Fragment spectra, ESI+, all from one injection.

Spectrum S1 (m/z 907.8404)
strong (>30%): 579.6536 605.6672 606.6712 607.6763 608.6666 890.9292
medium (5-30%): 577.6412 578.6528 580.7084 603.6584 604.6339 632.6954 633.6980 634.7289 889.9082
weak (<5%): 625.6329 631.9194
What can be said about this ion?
Best ion formula, uncertain: C56H111N2O6+. This ion alone may not settle the call. Retention 71.8 min.

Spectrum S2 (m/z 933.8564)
strong (>30%): 95.0852 [C7H11+] 604.5390 605.5414 606.5436 [C38H72NO4+] 632.5690 633.5725 634.5762 [C40H76NO4+] 649.5170
medium (5-30%): 96.0889 97.1010 [C7H13+] 109.1011 [C8H13+] 110.1044 111.1166 [C8H15+] 121.1009 [C9H13+] 122.1044 135.1174 [C10H15+] 136.1199 137.1333 [C10H17+] 184.0734 [C9H12O4+•] 265.2524 [C18H33O+] 266.2548 294.2890 578.5213 580.5308 [C36H70NO4+] 607.5645 [C39H75O4+] 627.5382 630.5569 631.5627 [C36H75N2O6+]
Identity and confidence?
Best ion formula, uncertain: C58H113N2O6+. A better scan would help confirm this. Confidence 0.77. Retention 71.9 min.

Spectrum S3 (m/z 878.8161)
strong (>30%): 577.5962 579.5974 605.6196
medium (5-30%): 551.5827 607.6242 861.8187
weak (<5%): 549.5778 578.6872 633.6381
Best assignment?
Best ion formula, uncertain: C55H108NO6+. Retention 72.1 min.

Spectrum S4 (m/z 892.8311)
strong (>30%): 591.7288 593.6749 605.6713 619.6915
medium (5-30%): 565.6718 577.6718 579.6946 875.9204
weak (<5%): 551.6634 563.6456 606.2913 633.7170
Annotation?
Best ion formula, uncertain: C56H110NO6+. A better scan would help confirm this. Retention 72.1 min.

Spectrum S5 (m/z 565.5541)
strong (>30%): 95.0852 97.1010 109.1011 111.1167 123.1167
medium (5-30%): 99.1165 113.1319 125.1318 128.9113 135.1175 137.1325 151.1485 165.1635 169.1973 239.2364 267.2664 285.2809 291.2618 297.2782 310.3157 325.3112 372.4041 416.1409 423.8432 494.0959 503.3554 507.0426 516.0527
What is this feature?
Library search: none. Tentative formulas, best first: C37H73O3+ (score 0.85, explains 82%). Top candidate: [M+H]+ of C37H72O3. Assuming C37H73O3+: assigned ions: 325.3112 C21H41O2+, 297.2782 C19H37O2+, 239.2364 C16H31O+, 165.1635 C12H21+, 151.1485 C11H19+, 137.1325 C10H17+, 135.1175 C10H15+, 125.1318 C9H17+, 123.1167 C9H15+, 113.1319 C8H17+, 111.1167 C8H15+, 109.1011 C8H13+, 99.1165 C7H15+, 97.1010 C7H13+, 95.0852 C7H11+. Retention 72.1 min.

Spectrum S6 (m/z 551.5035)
strong (>30%): 95.0853 [C7H11+] 551.5031 [precursor]
medium (5-30%): 97.1009 [C7H13+] 109.1010 [C8H13+] 111.1168 [C8H15+] 123.1168 [C9H15+] 137.1326 [C10H17+] 239.2369 [C16H31O+]
weak (<5%): 125.1326 [C9H17+] 147.9002 151.1478 [C11H19+] 165.1633 [C12H21+] 179.1785 211.2054 221.2269 [C16H29+] 300.3262 439.2036 495.2672
Identity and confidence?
The ion is C35H67O4+. Likely class: Glycerolipids. Confidence 1.00. Retention 72.1 min.

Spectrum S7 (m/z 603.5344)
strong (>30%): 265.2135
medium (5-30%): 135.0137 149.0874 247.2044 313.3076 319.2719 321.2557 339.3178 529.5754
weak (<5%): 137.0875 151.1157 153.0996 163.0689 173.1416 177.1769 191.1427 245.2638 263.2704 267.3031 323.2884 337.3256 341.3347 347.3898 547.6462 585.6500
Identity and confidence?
Best ion formula, uncertain: C39H71O4+. Much of the strong signal is not assigned to this ion. Retention 72.1 min.

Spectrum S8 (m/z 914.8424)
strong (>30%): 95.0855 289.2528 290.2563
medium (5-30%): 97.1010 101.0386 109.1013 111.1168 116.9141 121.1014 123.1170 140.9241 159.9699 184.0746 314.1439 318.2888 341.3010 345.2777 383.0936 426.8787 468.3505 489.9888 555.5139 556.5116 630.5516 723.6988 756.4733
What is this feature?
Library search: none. No formula scored well. Small ions: 123.1170 C9H15+, 121.1014 C9H13+, 111.1168 C8H15+, 109.1013 C8H13+, 101.0386 C8H5+, 97.1010 C7H13+, 95.0855 C7H11+. Retention 72.1 min.

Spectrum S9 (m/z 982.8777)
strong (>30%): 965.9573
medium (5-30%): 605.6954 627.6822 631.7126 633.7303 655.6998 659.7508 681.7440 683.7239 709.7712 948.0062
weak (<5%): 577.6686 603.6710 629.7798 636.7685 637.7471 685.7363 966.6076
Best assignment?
Best ion formula, uncertain: C63H116NO6+. A better scan would help confirm this. Much of the strong signal is not assigned to this ion. Retention 72.2 min.

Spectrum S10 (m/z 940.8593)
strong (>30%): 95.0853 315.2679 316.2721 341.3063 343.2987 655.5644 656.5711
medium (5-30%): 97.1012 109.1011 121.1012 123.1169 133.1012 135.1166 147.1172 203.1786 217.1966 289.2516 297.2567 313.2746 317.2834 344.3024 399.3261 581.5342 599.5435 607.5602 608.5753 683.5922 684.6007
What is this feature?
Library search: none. No formula scored well. Small ions: 147.1172 C11H15+, 135.1166 C10H15+, 133.1012 C10H13+, 123.1169 C9H15+, 121.1012 C9H13+, 109.1011 C8H13+, 97.1012 C7H13+, 95.0853 C7H11+. Retention 72.2 min.

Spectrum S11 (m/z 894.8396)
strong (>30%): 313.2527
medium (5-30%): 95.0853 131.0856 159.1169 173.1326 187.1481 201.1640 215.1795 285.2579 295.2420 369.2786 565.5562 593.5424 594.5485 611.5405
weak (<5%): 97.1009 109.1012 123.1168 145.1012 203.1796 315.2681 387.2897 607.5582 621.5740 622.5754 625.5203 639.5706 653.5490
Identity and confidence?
Best ion formula, uncertain: C56H110NO6+. Retention 72.3 min.

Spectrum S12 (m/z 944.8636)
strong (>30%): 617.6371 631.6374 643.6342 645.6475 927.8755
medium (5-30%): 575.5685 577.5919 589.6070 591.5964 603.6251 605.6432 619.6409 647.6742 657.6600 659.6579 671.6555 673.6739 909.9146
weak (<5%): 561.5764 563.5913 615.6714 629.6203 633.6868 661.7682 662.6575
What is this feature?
Best ion formula, uncertain: C60H114NO6+. Retention 72.3 min.

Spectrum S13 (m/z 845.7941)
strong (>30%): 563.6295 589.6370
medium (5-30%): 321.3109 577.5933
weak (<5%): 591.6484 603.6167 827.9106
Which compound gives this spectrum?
Best ion formula, uncertain: C55H105O5+. A better scan would help confirm this. Much of the strong signal is not assigned to this ion. Retention 72.3 min.

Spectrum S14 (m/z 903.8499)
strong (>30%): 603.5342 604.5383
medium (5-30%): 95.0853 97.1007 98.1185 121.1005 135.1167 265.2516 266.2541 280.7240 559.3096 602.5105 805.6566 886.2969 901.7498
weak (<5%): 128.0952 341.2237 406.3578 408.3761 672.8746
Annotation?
Best ion formula, uncertain: C57H111N2O5+. This ion alone may not settle the call. Retention 72.3 min.

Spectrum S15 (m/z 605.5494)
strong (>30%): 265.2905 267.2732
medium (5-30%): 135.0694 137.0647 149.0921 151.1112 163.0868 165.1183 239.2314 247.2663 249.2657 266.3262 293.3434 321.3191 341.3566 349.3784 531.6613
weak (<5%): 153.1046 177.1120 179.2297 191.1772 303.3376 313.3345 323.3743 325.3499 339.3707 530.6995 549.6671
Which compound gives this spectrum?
Best ion formula, uncertain: C39H73O4+. A better scan would help confirm this. Retention 72.5 min.

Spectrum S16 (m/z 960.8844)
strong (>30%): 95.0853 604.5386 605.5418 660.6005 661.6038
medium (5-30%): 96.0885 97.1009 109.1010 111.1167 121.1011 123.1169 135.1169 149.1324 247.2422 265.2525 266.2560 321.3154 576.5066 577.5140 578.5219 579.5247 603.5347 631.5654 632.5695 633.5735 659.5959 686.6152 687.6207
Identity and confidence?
The ion is C61H116NO6+. The selected precursor is its M+2 isotope peak. Retention 72.5 min.

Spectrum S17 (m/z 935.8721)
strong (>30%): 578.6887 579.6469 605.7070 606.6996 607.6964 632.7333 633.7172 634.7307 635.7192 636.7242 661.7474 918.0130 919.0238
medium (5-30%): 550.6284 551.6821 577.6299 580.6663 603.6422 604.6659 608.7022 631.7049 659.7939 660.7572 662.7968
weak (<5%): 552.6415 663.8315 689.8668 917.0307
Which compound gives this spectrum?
Best ion formula, uncertain: C58H115N2O6+. This ion alone may not settle the call. Retention 72.5 min.

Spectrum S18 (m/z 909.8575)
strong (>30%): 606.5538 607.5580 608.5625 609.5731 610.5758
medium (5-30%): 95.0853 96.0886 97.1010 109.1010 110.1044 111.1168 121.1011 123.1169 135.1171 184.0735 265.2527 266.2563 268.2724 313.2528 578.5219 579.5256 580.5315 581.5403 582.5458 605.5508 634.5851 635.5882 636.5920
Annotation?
Best ion formula, uncertain: C56H113N2O6+. This ion alone may not settle the call. Retention 72.5 min.

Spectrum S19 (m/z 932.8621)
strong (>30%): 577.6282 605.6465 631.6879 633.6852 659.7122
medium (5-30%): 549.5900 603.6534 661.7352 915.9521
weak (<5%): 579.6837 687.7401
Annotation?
Best ion formula, uncertain: C59H114NO6+. Retention 72.5 min.

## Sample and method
Source: Homo sapiens
Mass spectrometer: LTQ Orbitrap Velos
Study design: Human Calu-3 2B4 lung cells were mock-treated or infected with MERS-CoV variants (icMERS, RFP-reporter, and deletion mutants delta16, delta35, delta4b) and sampled over a time course. Lipid extracts were analysed to study the host lipidome response to infection.
Method: lipidomics, positive mode
Material: Calu-3 2B4 cells
Treatment: MERS-CoV delta16 mutant infection
Time: 0 hours
Project: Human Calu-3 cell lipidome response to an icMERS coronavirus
